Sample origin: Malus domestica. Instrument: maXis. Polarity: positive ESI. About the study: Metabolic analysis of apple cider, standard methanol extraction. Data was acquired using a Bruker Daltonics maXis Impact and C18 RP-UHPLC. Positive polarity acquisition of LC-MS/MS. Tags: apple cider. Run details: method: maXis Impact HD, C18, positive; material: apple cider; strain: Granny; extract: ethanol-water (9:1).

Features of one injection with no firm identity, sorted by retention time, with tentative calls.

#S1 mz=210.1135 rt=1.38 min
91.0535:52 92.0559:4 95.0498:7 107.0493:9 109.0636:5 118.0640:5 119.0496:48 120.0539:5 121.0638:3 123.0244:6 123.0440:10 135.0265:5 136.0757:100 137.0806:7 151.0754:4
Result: Neutral losses: C3H9NO2 to 119.0496. By mass alone: 136.0757 C8H10NO+, 123.0440 C7H7O2+, 107.0493 C7H7O+, 95.0498 C6H7O+. Commonly read as 136.0757 (tyrosine immonium), though other structures fit.

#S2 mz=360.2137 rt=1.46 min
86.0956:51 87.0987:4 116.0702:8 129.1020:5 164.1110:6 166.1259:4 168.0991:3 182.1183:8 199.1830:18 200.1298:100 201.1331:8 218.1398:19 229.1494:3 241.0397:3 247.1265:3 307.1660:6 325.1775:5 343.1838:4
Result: Ion formula probably C16H30N3O6+. This scan alone may not settle the call.

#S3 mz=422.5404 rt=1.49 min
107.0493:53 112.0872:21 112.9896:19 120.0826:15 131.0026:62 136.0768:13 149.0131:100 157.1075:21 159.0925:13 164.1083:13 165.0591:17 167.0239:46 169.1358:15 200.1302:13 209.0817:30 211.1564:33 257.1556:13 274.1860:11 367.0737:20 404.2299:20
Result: By mass alone: 159.0925 C10H11N2+, 112.0872 C5H10N3+, 107.0493 C7H7O+.

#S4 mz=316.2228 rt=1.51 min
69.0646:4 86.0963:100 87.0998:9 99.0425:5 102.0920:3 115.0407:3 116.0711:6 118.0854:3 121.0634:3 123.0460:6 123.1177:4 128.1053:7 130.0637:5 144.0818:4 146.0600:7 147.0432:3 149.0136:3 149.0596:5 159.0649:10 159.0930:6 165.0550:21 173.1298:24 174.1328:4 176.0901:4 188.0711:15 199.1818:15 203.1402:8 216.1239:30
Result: By mass alone: 116.0711 C5H10NO2+, 86.0963 C5H12N+. Commonly read as 86.0963 (leucine or isoleucine immonium), though other structures fit.

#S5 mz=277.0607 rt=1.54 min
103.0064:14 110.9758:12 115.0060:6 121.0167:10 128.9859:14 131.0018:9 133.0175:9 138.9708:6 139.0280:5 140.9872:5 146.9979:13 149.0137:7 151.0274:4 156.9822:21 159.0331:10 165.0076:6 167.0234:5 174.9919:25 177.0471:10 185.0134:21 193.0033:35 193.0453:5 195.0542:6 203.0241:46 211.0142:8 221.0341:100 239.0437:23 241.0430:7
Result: Likely metal adduct ion.

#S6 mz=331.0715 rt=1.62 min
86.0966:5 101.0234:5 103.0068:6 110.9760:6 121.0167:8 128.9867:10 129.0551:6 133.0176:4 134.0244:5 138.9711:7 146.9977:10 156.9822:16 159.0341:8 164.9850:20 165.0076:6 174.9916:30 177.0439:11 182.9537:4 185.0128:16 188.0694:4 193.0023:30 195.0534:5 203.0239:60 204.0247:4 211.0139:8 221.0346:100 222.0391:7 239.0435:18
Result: Likely metal adduct ion.

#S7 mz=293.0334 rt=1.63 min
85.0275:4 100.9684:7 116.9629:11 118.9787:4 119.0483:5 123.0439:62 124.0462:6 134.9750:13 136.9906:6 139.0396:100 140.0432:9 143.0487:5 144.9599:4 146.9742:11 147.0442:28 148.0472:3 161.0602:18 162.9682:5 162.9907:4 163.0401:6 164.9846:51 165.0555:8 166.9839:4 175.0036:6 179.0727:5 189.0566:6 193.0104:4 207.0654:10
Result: Neutral losses: C6H10O4 to 146.9742. By mass alone: 139.0396 C7H7O3+. Formula candidates: C13H10ClN2O4+ (score 0.16, explains 64%).

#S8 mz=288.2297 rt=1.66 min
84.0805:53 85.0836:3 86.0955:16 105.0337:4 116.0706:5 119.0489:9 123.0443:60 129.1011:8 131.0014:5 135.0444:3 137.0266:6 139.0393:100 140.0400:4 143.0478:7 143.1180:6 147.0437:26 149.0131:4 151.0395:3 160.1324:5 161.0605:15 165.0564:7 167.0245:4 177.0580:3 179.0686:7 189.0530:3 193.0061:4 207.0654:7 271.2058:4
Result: By mass alone: 143.1180 C7H15N2O+, 84.0805 C5H10N+. Commonly read as 84.0805 (lysine or pipecolate immonium), though other structures fit.

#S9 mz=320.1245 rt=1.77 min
118.0655:5[C8H8N+] 130.0663:28 132.0802:13[C9H10N+] 143.0459:8[C5H7N2O3+] 144.0794:8 146.0609:36[C9H8NO+] 147.0644:3 154.9822:5 158.0829:8 159.0921:26[C10H11N2+] 169.0755:6[C11H9N2+] 170.0617:10 182.0619:3 188.0711:100[C11H10NO2+] 189.0753:11 203.0222:4 205.0966:5[C11H13N2O2+] 221.0299:6 229.0191:4 239.0790:3 243.0780:6
Result: [M+H]+ of C15H17N3O5; a weak lead is aspartyltryptophan, NC(CC(=O)O)C(=O)NC(Cc1c[nH]c2ccccc12)C(=O)O or something close to it. Class: Carboxylic acids and derivatives.
Chance of each structure for C15H17N3O5 [M+H]+: aspartyltryptophan, NC(CC(=O)O)C(=O)NC(Cc1c[nH]c2ccccc12)C(=O)O: 62%; NC(CC(=O)NC(Cc1c[nH]c2ccccc12)C(=O)O)C(=O)O: 4%; not listed: 34%

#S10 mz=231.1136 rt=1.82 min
116.9630:3 118.0637:5 130.0653:14[C9H8N+ indolylmethyl (quinolinium)] 131.0703:4 143.0740:37[C10H9N+•] 144.0792:9 146.0606:11[C9H8NO+ loss of C4H7NO] 154.0653:13[C11H8N+ loss of C2H7NO2] 155.0710:4 156.0825:13 157.0892:13[C11H11N+•] 158.0973:100[C11H12N+ loss of C2H3NO2] 159.1014:11 167.0720:4 168.0817:33[C12H10N+ loss of CH5NO2] 169.0854:5 188.0710:4 214.0911:4
Result: Likely Tetrahydroharman-3-carboxylic acid, CC1NC(C(=O)O)Cc2c1[nH]c1ccccc21 (C13H14N2O2, [M+H]+). Class: Harmala alkaloids.
Chance of each structure for C13H14N2O2 [M+H]+: Tetrahydroharman-3-carboxylic acid, CC1NC(C(=O)O)Cc2c1[nH]c1ccccc21: 73%; CC1c2c([nH]c3ccccc23)CNC1C(=O)O: 4%; not listed: 23%

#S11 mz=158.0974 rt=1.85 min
84.0154:16 91.0540:4[C7H7+ loss of C4H5N] 93.0199:40 100.9915:6 112.0286:16 112.9904:5 115.0546:19[C9H7+ loss of C2H5N] 116.0630:5 117.0576:12[C8H7N+•] 128.9870:4 129.0698:4 130.0661:8[C9H8N+ loss of C2H4] 131.0025:9 131.0638:5 141.0727:5 142.0665:8 143.0388:6 143.0731:100[C10H9N+•] 144.0758:14 149.0117:14 156.0811:6 158.0965:20[precursor]
Result: C11H12N+; most likely C11H11N as [M+H]+. No structure assigned. This scan alone may not settle the call.

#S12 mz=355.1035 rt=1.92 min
117.0332:5[C8H5O+] 135.0443:12[C8H7O2+ (*C=Cc1ccc(O)c(O)c1)] 145.0293:12[C9H5O2+] 163.0399:100[C9H7O3+ caffeoyl acylium] 164.0439:9
Result: Likely Chlorogenic Acid, O=C(C=Cc1ccc(O)c(O)c1)OC1CC(O)(C(=O)O)CC(O)C1O (C16H18O9, [M+H]+). Class: Cinnamic acids and derivatives.
Chance of each structure for C16H18O9 [M+H]+: Chlorogenic Acid, O=C(C=Cc1ccc(O)c(O)c1)OC1CC(O)(C(=O)O)CC(O)C1O: 87%; Cryptochlorogenic acid, O=C(C=Cc1ccc(O)c(O)c1)OC1C(O)CC(O)(C(=O)O)CC1O: 4%; not listed: 9%

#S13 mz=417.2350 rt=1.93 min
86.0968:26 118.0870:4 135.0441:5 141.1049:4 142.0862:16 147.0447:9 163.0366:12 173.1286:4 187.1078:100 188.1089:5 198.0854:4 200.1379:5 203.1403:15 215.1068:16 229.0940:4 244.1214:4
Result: By mass alone: 142.0862 C7H12NO2+, 86.0968 C5H12N+. Commonly read as 86.0968 (leucine or isoleucine immonium), though other structures fit.

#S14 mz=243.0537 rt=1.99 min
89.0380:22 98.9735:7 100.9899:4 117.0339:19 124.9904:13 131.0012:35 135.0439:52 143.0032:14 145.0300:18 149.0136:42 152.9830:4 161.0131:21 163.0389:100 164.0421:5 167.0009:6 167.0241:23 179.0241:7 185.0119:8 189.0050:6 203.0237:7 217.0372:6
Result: Likely calcium adduct ion: CaC7H13N3O4+.

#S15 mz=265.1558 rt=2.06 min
72.0803:78[C4H10N+] 103.0540:7[C8H7+] 105.0327:7[C7H5O+] 107.0489:5[C7H7O+] 116.0706:4[C5H10NO2+] 117.0336:6[C8H5O+] 120.0805:100[C8H10N+] 121.0831:10 131.0031:8 131.0490:8[C9H7O+] 135.0440:11[C8H7O2+] 145.0282:7[C9H5O2+] 149.0129:14 163.0402:32 164.0397:3 166.0862:21[C9H12NO2+ loss of C5H9NO] 167.0228:7
Result: [M+H]+ of C14H20N2O3; a weak lead is Valylphenylalanine, CC(C)C(N)C(=O)NC(Cc1ccccc1)C(=O)O or something close to it. Class: Carboxylic acids and derivatives.

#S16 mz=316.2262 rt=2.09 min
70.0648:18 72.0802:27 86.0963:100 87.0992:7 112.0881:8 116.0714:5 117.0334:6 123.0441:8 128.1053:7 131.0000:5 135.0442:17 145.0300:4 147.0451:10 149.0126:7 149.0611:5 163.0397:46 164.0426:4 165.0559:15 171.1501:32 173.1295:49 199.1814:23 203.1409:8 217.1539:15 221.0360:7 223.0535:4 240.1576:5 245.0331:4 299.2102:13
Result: By mass alone: 123.0441 C7H7O2+, 116.0714 C5H10NO2+, 86.0963 C5H12N+, 72.0802 C4H10N+, 70.0648 C4H8N+. Commonly read as 86.0963 (leucine or isoleucine immonium), 70.0648 (proline immonium), though other structures fit.

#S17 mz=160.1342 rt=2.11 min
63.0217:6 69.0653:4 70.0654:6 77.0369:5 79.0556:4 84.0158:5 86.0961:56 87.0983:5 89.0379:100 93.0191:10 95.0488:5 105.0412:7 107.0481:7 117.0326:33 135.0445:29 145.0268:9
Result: Ion formula probably C8H18NO2+. Some main peaks are unassigned, so the spectrum may be mixed.

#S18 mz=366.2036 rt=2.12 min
86.0960:21[C5H12N+] 103.0539:3 120.0809:100[C8H10N+] 121.0837:6 163.0394:8[C9H7O3+] 221.0354:3 233.1658:24[C14H21N2O+]
Result: C18H28N3O5+; most likely C18H27N3O5 as [M+H]+. No structure assigned. Class: Polypeptides.
Chance of each structure for C18H27N3O5 [M+H]+: Phe-Leu-Ser, CC(C)CC(NC(=O)C(N)Cc1ccccc1)C(=O)NC(CO)C(=O)O: 7%; Phe-Ile-Ser, CCC(C)C(NC(=O)C(N)Cc1ccccc1)C(=O)NC(CO)C(=O)O: 5%; not listed: 88%

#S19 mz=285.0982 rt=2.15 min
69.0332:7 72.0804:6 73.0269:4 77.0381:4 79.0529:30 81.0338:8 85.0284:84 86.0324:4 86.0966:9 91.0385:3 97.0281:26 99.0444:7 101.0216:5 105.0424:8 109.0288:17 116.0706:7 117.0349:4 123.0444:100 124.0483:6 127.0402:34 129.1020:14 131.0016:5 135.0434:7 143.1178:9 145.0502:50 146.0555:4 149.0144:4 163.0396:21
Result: Neutral losses: C6H10O5 to 123.0444. By mass alone: 143.1178 C7H15N2O+, 123.0444 C7H7O2+, 116.0706 C5H10NO2+, 109.0288 C6H5O2+, 99.0444 C5H7O2+, 86.0966 C5H12N+, 85.0284 C4H5O2+, 81.0338 C5H5O+, 72.0804 C4H10N+.
